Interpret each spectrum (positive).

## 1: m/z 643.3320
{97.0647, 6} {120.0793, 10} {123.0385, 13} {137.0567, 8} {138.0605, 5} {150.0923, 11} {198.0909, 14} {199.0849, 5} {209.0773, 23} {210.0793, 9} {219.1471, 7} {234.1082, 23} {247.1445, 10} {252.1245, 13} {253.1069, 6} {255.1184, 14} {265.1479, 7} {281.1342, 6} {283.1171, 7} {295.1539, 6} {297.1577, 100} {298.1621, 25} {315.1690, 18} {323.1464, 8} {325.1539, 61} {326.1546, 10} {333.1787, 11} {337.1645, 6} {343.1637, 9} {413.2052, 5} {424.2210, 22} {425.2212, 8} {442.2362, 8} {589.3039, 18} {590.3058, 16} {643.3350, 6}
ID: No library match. Formula: undetermined. Fragments with one fitting formula: 120.0793 C8H10N+, 97.0647 C6H9O+. Elutes at 3.7 min.

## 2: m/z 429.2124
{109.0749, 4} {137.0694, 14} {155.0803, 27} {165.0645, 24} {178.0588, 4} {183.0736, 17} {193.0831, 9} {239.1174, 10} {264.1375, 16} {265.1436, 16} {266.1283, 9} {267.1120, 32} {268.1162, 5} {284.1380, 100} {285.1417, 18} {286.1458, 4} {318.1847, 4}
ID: Ion formula probably C22H29N4O5+. Elutes at 4.0 min.
Annotated peaks: 193.0831 C11H13O3+ | 183.0736 C8H11N2O3+ | 178.0588 C8H8N3O2+ | 165.0645 C8H9N2O2+ | 155.0803 C7H11N2O2+ | 109.0749 C6H9N2+

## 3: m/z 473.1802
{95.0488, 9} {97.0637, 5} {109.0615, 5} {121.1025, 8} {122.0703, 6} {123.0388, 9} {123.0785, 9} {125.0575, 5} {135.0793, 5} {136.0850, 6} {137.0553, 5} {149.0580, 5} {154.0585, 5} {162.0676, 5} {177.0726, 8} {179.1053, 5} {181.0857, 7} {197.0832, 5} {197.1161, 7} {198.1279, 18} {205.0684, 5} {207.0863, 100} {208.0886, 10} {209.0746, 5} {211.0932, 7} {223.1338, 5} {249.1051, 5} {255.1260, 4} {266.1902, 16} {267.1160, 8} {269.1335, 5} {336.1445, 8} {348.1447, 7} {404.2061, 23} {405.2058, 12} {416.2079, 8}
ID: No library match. Formula: undetermined. Fragments with one fitting formula: 136.0850 C7H10N3+, 95.0488 C6H7O+. Elutes at 4.0 min.

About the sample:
Organism: Exophiala bonariae
MS platform: impact HD
Preparation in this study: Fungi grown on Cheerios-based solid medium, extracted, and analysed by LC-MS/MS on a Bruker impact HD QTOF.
Material: fungal culture extract
Medium: Cheerios-based medium
Dataset: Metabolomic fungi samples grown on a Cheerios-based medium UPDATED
